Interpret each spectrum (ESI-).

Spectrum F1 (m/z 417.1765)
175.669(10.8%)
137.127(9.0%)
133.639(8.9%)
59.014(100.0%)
The ion is C19H29O10-. This scan alone may not settle the call. The spectrum may be mixed. RT = 1012 s CE 30.
Fragment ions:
- 59.014 C2H3O2-

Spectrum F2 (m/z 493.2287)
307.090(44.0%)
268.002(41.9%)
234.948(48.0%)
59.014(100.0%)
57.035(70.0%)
Best ion formula, uncertain: C22H37O12-. This ion alone may not settle the call. The spectrum may be mixed. RT = 1013 s CE 30.
Fragment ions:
- 57.035 C3H5O-
- 59.014 C2H3O2-

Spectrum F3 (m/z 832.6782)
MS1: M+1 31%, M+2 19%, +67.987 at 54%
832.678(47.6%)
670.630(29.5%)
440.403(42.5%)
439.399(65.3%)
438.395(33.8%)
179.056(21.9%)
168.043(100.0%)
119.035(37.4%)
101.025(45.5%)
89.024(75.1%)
Best ion formula, uncertain: C47H92NO10-. What was isolated is the M+2 isotope of that ion. RT = 1019 s CE 30.

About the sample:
MS platform: Thermo Orbitrap ID-X Tribrid
This injection: method: negative mode lipidomics, C18; run type: pooled QC; material: Worms; chromatography: Reversed phase; Thermo Accucore Vanquish C18+ UHPLC (100 x 2.1mm, 1.5um)
Title: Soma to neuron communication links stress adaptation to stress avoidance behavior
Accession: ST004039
